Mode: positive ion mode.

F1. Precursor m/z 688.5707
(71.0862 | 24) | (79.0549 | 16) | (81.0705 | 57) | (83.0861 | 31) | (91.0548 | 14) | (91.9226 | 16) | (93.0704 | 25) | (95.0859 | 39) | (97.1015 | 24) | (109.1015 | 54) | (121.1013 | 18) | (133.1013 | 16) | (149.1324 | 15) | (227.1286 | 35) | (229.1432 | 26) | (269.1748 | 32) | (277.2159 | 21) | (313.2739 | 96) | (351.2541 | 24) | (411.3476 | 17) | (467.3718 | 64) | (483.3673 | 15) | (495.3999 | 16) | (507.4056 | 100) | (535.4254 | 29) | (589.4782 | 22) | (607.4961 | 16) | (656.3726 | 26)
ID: Small ions: 149.1324 C11H17+, 133.1013 C10H13+, 121.1013 C9H13+, 109.1015 C8H13+, 97.1015 C7H13+, 95.0859 C7H11+, 93.0704 C7H9+, 91.0548 C7H7+, 83.0861 C6H11+, 81.0705 C6H9+. Formula: undetermined. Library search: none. tR 15.0 min.

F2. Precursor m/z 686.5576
(71.0862 | 10) <C5H11+> | (79.0547 | 13) <C6H7+> | (81.0704 | 39) <C6H9+> | (83.0861 | 25) <C6H11+> | (91.0547 | 9) <C7H7+> | (93.0704 | 21) <C7H9+> | (95.0860 | 32) <C7H11+> | (97.1017 | 17) <C7H13+> | (107.0858 | 18) <C8H11+> | (109.1016 | 44) <C8H13+> | (121.1013 | 17) <C9H13+> | (135.1171 | 14) <C10H15+> | (149.1323 | 10) <C11H17+> | (173.1173 | 10) <C9H17O3+> | (227.1274 | 15) <C12H19O4+> | (229.1432 | 25) <C12H21O4+> | (269.1748 | 14) <C15H25O4+> | (277.2160 | 12) <C18H29O2+> | (339.2892 | 62) <C21H39O3+> | (351.2524 | 10) | (472.2383 | 12) | (493.3883 | 61) | (504.2633 | 15) | (533.4198 | 50) | (615.4971 | 12) | (633.5092 | 13) <C39H69O6+ loss of 2 H2O + NH3> | (636.3586 | 20) | (654.3690 | 100)
ID: Ion formula probably C39H76NO8+. tR 15.0 min.

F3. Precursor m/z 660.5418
(71.0862 | 33) <C5H11+> | (79.0550 | 10) <C6H7+> | (81.0705 | 41) <C6H9+> | (83.0860 | 23) <C6H11+> | (85.1016 | 14) <C6H13+> | (91.0548 | 9) <C7H7+> | (93.0705 | 17) <C7H9+> | (95.0861 | 37) <C7H11+> | (97.1016 | 15) <C7H13+> | (105.0704 | 8) <C8H9+> | (107.0859 | 13) <C8H11+> | (109.1015 | 59) <C8H13+> | (119.0858 | 8) <C9H11+> | (123.1172 | 9) <C9H15+> | (125.0962 | 9) <C8H13O+> | (135.1171 | 8) <C10H15+> | (173.1173 | 14) <C9H17O3+> | (227.1278 | 15) <C12H19O4+> | (229.1433 | 35) <C12H21O4+> | (269.1747 | 17) <C15H25O4+> | (277.2165 | 15) <C18H29O2+> | (313.2736 | 99) <C19H37O3+> | (351.2534 | 13) <C21H35O4+> | (467.3730 | 100) | (507.4041 | 64) | (589.4833 | 23) <C37H65O5+ loss of H9NO3> | (597.5084 | 13) <C36H69O6+ loss of CH5NO2> | (607.4969 | 12)
ID: Composition C37H74NO8+; not identified further. tR 15.1 min.

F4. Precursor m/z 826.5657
(81.0706 | 16) <C6H9+> | (93.0705 | 12) <C7H9+> | (95.0861 | 12) <C7H11+> | (107.0859 | 100) <C8H11+> | (109.0651 | 11) <C7H9O+> | (109.1016 | 10) <C8H13+> | (111.0809 | 7) <C7H11O+> | (121.1015 | 9) <C9H13+> | (123.0807 | 28) <C8H11O+> | (125.0963 | 94) <C8H13O+> | (131.0856 | 7) <C10H11+> | (135.0805 | 18) <C9H11O+> | (137.0960 | 7) <C9H13O+> | (149.0961 | 52) <C10H13O+> | (153.0910 | 47) <C9H13O2+> | (159.1167 | 9) <C12H15+> | (167.1068 | 20) <C10H15O2+> | (177.1273 | 8) <C12H17O+> | (185.1173 | 74) <C10H17O3+> | (247.1693 | 14) <C16H23O2+> | (331.2275 | 8) <C21H31O3+> | (389.2686 | 7) <C24H37O4+> | (503.3367 | 14) <C30H47O6+> | (529.3517 | 8) | (653.4421 | 12) | (671.4530 | 14) | (713.4622 | 9) <C42H65O9+ loss of C3H15NO3> | (731.4746 | 9) <C42H67O10+ loss of C3H13NO2>
ID: Tentatively COC1CC(CC2CCC(C)C(C(C)C(=O)O)O2)OC2(OC(C)(C3CCC(C)(C4OC(C5OC(COC(=O)C(C)C)(OC)C(C)CC5C)CC4C)O3)CC2C)C1C or a related isomer (C45H76O12, [M+NH4]+). tR 15.1 min.
Ranked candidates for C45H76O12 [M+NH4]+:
  COC1CC(CC2CCC(C)C(C(C)C(=O)O)O2)OC2(OC(C)(C3CCC(C)(C4OC(C5OC(COC(=O)C(C)C)(OC)C(C)CC5C)CC4C)O3)CC2C)C1C, p=0.18
  COC(=O)C(C)C1OC(CC2CC(OC)C(C)C3(O2)OC(C)(C2CCC(C)(C4OC(C5OC(O)(COC(=O)C(C)C)C(C)CC5C)CC4C)O2)CC3C)CCC1C (in silico), p=0.03
  something else, p=0.79

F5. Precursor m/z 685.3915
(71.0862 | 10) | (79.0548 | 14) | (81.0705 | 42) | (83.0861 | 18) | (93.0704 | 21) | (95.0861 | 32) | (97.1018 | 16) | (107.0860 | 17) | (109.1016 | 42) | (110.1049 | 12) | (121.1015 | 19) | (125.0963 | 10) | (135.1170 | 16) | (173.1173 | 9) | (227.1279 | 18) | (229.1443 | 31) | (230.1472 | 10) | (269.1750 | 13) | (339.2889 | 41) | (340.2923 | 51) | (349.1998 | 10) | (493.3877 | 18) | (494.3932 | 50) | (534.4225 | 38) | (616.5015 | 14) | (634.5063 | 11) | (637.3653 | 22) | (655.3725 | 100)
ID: Small ions: 173.1173 C9H17O3+, 135.1170 C10H15+, 125.0963 C8H13O+, 121.1015 C9H13+, 109.1016 C8H13+, 107.0860 C8H11+, 97.1018 C7H13+, 95.0861 C7H11+, 93.0704 C7H9+, 83.0861 C6H11+, 81.0705 C6H9+, 79.0548 C6H7+. Formula: undetermined. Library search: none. tR 15.1 min.

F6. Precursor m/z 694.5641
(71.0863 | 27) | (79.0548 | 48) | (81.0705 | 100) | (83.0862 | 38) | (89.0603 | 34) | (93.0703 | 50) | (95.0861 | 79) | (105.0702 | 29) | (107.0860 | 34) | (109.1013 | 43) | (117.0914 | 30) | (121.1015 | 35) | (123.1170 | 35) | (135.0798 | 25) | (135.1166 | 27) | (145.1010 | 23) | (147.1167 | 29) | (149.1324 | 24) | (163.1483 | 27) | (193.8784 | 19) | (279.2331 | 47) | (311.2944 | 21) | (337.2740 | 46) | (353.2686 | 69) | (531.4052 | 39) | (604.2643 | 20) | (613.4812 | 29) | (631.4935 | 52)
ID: Small ions: 163.1483 C12H19+, 149.1324 C11H17+, 147.1167 C11H15+, 145.1010 C11H13+, 123.1170 C9H15+, 121.1015 C9H13+, 117.0914 C6H13O2+, 109.1013 C8H13+, 107.0860 C8H11+, 105.0702 C8H9+, 95.0861 C7H11+, 93.0703 C7H9+, 89.0603 C4H9O2+, 83.0862 C6H11+, 79.0548 C6H7+. Possible markers: 89.0603 (polyethylene glycol unit). Formula: undetermined. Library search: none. tR 15.1 min.

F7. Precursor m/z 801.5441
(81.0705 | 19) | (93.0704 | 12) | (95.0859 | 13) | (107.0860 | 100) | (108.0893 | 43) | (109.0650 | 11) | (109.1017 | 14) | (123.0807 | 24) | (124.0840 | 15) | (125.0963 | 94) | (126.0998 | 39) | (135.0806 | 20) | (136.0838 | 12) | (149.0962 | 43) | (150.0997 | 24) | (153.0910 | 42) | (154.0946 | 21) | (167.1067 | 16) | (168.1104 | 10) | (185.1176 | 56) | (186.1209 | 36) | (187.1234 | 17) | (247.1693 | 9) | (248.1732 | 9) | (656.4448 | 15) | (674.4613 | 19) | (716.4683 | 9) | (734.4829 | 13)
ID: Small ions: 149.0962 C10H13O+, 135.0806 C9H11O+, 125.0963 C8H13O+, 123.0807 C8H11O+, 109.1017 C8H13+, 109.0650 C7H9O+, 107.0860 C8H11+, 95.0859 C7H11+, 93.0704 C7H9+, 81.0705 C6H9+. Formula: undetermined. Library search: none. tR 15.1 min.

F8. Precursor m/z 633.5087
(71.0863 | 15) <C5H11+> | (79.0549 | 33) <C6H7+> | (81.0705 | 100) <C6H9+> | (83.0861 | 33) <C6H11+> | (91.0548 | 24) <C7H7+> | (93.0703 | 52) <C7H9+> | (95.0860 | 93) <C7H11+> | (97.1015 | 20) <C7H13+> | (105.0703 | 23) <C8H9+> | (107.0859 | 39) <C8H11+> | (109.1016 | 68) <C8H13+> | (119.0857 | 23) <C9H11+> | (121.1014 | 38) <C9H13+> | (123.1169 | 24) <C9H15+> | (131.0856 | 13) <C10H11+> | (133.1012 | 22) <C10H13+> | (135.1170 | 25) <C10H15+> | (145.1012 | 15) <C11H13+> | (147.1167 | 21) <C11H15+> | (149.1323 | 17) <C11H17+> | (245.2265 | 14) <C18H29+> | (263.2365 | 17) <C18H31O+> | (279.2312 | 13) | (337.2736 | 27) <C21H37O3+> | (353.2683 | 18) <C21H37O4+> | (387.3624 | 18) <C27H47O+> | (615.4983 | 55) <C39H67O5+ loss of H2O> | (633.5109 | 37) <C39H69O6+ precursor>
ID: Ion formula probably C39H69O6+. tR 15.2 min.

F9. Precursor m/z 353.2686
(71.0863 | 16) <C5H11+> | (79.0549 | 23) <C6H7+> | (81.0705 | 60) <C6H9+> | (83.0862 | 18) <C6H11+> | (88.0762 | 13) | (91.0549 | 11) <C7H7+> | (93.0704 | 28) <C7H9+> | (95.0861 | 48) <C7H11+> | (97.1018 | 18) <C7H13+> | (99.0809 | 8) <C6H11O+> | (105.0705 | 10) <C8H9+> | (107.0861 | 20) <C8H11+> | (109.1016 | 28) <C8H13+> | (111.0807 | 8) <C7H11O+> | (121.1015 | 31) <C9H13+> | (123.1172 | 14) <C9H15+> | (125.0963 | 11) <C8H13O+> | (133.1016 | 8) <C10H13+> | (135.1169 | 13) <C10H15+> | (141.1275 | 8) <C9H17O+> | (149.1329 | 11) <C11H17+> | (163.1483 | 9) <C12H19+ loss of C9H18O4> | (173.1326 | 11) <C13H17+ loss of C8H20O4> | (243.2115 | 12) <C18H27+ loss of C3H10O4> | (261.2223 | 25) <C18H29O+ loss of C3H8O3> | (279.2325 | 12) <C18H31O2+ loss of C3H6O2> | (312.3259 | 100) | (353.2669 | 50) <C21H37O4+ precursor>
ID: Composition C21H37O4+; not identified further. tR 15.3 min.

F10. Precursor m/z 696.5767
(79.0549 | 28) <C6H7+> | (81.0706 | 65) <C6H9+> | (83.0862 | 23) <C6H11+> | (91.0548 | 18) <C7H7+> | (91.9224 | 16) | (93.0703 | 42) <C7H9+> | (95.0860 | 56) <C7H11+> | (97.1017 | 29) <C7H13+> | (105.0704 | 20) <C8H9+> | (107.0858 | 36) <C8H11+> | (109.1017 | 37) <C8H13+> | (119.0859 | 21) <C9H11+> | (121.1017 | 36) <C9H13+> | (133.1013 | 16) <C10H13+> | (135.1168 | 22) <C10H15+> | (163.1483 | 15) <C12H19+> | (243.2110 | 18) <C18H27+> | (261.2217 | 30) <C18H29O+> | (262.2250 | 29) | (335.2585 | 42) <C21H35O3+> | (336.2607 | 56) | (337.2738 | 31) <C21H37O3+> | (338.2797 | 32) | (353.2674 | 26) | (354.2718 | 27) | (355.2831 | 26) | (598.4920 | 15) | (616.5008 | 100)
ID: Ion formula probably C41H78NO7+. tR 15.3 min.

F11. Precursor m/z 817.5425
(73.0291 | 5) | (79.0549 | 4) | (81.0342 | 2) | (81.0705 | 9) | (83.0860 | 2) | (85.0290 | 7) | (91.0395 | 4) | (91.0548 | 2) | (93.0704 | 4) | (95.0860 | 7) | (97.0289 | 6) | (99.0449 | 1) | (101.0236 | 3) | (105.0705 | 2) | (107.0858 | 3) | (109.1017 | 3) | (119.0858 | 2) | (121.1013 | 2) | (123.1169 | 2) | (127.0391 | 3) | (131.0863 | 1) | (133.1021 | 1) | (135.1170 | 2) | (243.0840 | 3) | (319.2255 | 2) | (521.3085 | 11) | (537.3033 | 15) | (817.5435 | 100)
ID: Small ions: 135.1170 C10H15+, 131.0863 C10H11+, 127.0391 C6H7O3+, 123.1169 C9H15+, 121.1013 C9H13+, 119.0858 C9H11+, 109.1017 C8H13+, 107.0858 C8H11+, 105.0705 C8H9+, 101.0236 C4H5O3+, 97.0289 C5H5O2+, 95.0860 C7H11+, 93.0704 C7H9+, 91.0548 C7H7+, 91.0395 C3H7O3+, 85.0290 C4H5O2+, 83.0860 C6H11+, 81.0705 C6H9+. Formula: undetermined. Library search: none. tR 15.3 min.

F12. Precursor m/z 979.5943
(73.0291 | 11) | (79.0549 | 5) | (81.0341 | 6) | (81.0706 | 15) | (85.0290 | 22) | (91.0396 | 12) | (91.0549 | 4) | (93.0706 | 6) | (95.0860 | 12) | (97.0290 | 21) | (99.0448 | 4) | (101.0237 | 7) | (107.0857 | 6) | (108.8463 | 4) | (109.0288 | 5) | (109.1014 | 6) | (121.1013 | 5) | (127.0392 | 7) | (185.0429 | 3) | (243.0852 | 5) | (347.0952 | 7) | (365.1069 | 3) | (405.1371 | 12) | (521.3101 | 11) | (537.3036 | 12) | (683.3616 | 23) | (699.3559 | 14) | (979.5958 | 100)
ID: Small ions: 127.0392 C6H7O3+, 121.1013 C9H13+, 109.1014 C8H13+, 109.0288 C6H5O2+, 107.0857 C8H11+, 101.0237 C4H5O3+, 97.0290 C5H5O2+, 95.0860 C7H11+, 91.0396 C3H7O3+, 85.0290 C4H5O2+, 81.0341 C5H5O+. Formula: undetermined. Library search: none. tR 15.3 min.

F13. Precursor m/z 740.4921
(81.0705 | 20) <C6H9+> | (93.0704 | 20) <C7H9+> | (95.0861 | 44) <C7H11+> | (97.0653 | 20) <C6H9O+> | (107.0859 | 57) <C8H11+> | (109.1016 | 27) <C8H13+> | (111.0808 | 39) <C7H11O+> | (121.1014 | 14) <C9H13+> | (123.0807 | 44) <C8H11O+> | (125.0962 | 39) <C8H13O+> | (133.1013 | 17) <C10H13+> | (135.0804 | 20) <C9H11O+> | (137.0964 | 23) <C9H13O+> | (139.0755 | 72) <C8H11O2+> | (139.1117 | 20) <C9H15O+> | (141.0912 | 26) <C8H13O2+> | (153.0911 | 78) <C9H13O2+> | (159.1175 | 16) <C12H15+> | (165.0910 | 46) <C10H13O2+> | (171.1020 | 27) <C9H15O3+> | (251.1635 | 21) | (263.1641 | 100) <C16H23O3+> | (405.2630 | 20) | (459.3111 | 25) <C28H43O5+> | (477.3210 | 15) <C28H45O6+> | (655.4202 | 45) <C39H59O8+ loss of CH11NO3> | (673.4318 | 41) <C39H61O9+ loss of CH9NO2> | (691.4403 | 18)
ID: Ion C40H70NO11+, likely [M+NH4]+ of C40H66O11; structure open. tR 15.3 min.

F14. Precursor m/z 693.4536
(71.0859 | 17) <C5H11+> | (77.0464 | 11) | (77.0513 | 54) | (77.0589 | 17) <C3H9O2+> | (79.0544 | 9) | (81.0701 | 25) <C6H9+> | (83.0857 | 29) <C6H11+> | (85.1015 | 12) <C6H13+> | (91.9234 | 16) | (93.0699 | 11) <C7H9+> | (95.0855 | 27) <C7H11+> | (97.1018 | 72) <C7H13+> | (107.0852 | 25) <C8H11+> | (109.1013 | 9) <C8H13+> | (121.1003 | 10) | (123.0798 | 22) <C8H11O+> | (125.0964 | 78) <C8H13O+> | (135.0798 | 16) <C9H11O+> | (149.0953 | 23) | (153.0900 | 15) | (167.1060 | 16) <C10H15O2+> | (171.1007 | 18) | (189.1112 | 32) | (211.0939 | 100) <C9H16NaO4+> | (227.1278 | 52) <C12H19O4+> | (437.2150 | 38) <C21H34NaO8+> | (461.3247 | 12) <C26H46NaO5+> | (505.3498 | 99) <C28H50NaO6+ loss of C9H16O4>
ID: Ion formula probably C37H66NaO10+. tR 15.4 min.

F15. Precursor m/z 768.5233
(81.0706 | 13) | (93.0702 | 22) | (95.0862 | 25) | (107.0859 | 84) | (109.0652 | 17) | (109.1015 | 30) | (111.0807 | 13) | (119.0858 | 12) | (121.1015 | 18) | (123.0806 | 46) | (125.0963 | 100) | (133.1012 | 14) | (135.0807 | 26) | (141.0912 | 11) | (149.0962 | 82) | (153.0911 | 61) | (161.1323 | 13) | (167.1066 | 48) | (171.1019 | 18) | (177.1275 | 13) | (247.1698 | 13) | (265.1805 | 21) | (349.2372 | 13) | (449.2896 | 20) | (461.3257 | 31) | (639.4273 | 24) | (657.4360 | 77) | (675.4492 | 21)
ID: Small ions: 171.1019 C9H15O3+, 149.0962 C10H13O+, 141.0912 C8H13O2+, 135.0807 C9H11O+, 133.1012 C10H13+, 125.0963 C8H13O+, 123.0806 C8H11O+, 121.1015 C9H13+, 119.0858 C9H11+, 111.0807 C7H11O+, 109.1015 C8H13+, 109.0652 C7H9O+, 107.0859 C8H11+, 95.0862 C7H11+, 93.0702 C7H9+. Formula: undetermined. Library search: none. tR 15.5 min.

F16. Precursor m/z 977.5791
(70.0659 | 31) <C4H8N+> | (73.0291 | 16) <C3H5O2+> | (79.0547 | 12) <C6H7+> | (81.0706 | 34) <C6H9+> | (85.0291 | 28) <C4H5O2+> | (91.0395 | 17) <C3H7O3+> | (91.0547 | 11) <C7H7+> | (93.0704 | 23) <C7H9+> | (95.0861 | 35) <C7H11+> | (97.0288 | 27) <C5H5O2+> | (107.0860 | 14) <C8H11+> | (111.1172 | 17) <C8H15+> | (113.0714 | 26) <C5H9N2O+> | (115.0871 | 21) <C5H11N2O+> | (121.1016 | 20) <C9H13+> | (139.1118 | 30) <C9H15O+> | (159.0763 | 45) <C6H11N2O3+> | (297.1795 | 42) | (298.1844 | 16) | (335.1891 | 11) <C22H25NO2+•> | (337.2031 | 12) | (405.1383 | 14) <C30H17N2+> | (489.2758 | 21) <C30H37N2O4+> | (489.7806 | 13) | (521.3046 | 11) | (683.3608 | 22) <C30H55N2O15+> | (697.3376 | 13) | (977.5796 | 100) <C48H85N2O18+ precursor>
ID: Ion formula probably C48H85N2O18+. tR 15.5 min.

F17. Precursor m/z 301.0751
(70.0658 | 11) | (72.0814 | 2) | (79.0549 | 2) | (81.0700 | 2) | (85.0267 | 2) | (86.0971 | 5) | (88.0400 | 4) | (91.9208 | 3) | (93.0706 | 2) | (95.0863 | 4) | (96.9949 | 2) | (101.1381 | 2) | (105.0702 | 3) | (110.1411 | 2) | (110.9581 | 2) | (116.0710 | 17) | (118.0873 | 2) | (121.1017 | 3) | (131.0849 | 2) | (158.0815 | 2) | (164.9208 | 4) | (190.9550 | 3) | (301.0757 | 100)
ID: Small ions: 121.1017 C9H13+, 105.0702 C8H9+, 88.0400 C3H6NO2+, 81.0700 C6H9+, 79.0549 C6H7+, 72.0814 C4H10N+. Formula: undetermined. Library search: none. tR 15.6 min.

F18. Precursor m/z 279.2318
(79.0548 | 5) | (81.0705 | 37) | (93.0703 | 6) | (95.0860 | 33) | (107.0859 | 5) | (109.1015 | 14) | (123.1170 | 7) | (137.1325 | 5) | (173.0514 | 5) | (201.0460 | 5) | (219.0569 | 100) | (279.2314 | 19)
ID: Composition C18H31O2+; not identified further. tR 15.6 min.

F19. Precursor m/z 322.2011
(79.0548 | 4) <C6H7+> | (86.0970 | 19) <C5H12N+> | (91.0547 | 14) <C7H7+> | (93.0704 | 8) <C7H9+> | (105.0702 | 7) <C8H9+> | (107.0859 | 6) <C8H11+> | (117.0701 | 15) <C9H9+> | (119.0857 | 53) <C9H11+> | (121.1014 | 11) <C9H13+> | (135.1169 | 8) <C10H15+ loss of C8H13NO4> | (145.1012 | 50) <C11H13+ loss of C7H15NO4> | (147.1169 | 6) <C11H15+ loss of C7H13NO4> | (163.1117 | 73) <C11H15O+ loss of C7H13NO3> | (191.1066 | 100) <C12H15O2+ loss of C6H13NO2> | (276.1955 | 6) <C17H26NO2+ loss of CH2O2> | (322.2014 | 5) <C18H28NO4+ precursor>
ID: Likely CFA-L-isoleucine, CCC1C=C(C(=O)NC(C(=O)O)C(C)CC)C2CCC(=O)C2C1 or a close isomer (C18H27NO4, [M+H]+). tR 15.6 min.
Ranked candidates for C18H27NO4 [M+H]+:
  CFA-L-isoleucine, CCC1C=C(C(=O)NC(C(=O)O)C(C)CC)C2CCC(=O)C2C1, p=0.44
  something else, p=0.56

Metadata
MS platform: Q Exactive
Run type: medium control
Extract: ethyl acetate
Medium: OBA agar
Study: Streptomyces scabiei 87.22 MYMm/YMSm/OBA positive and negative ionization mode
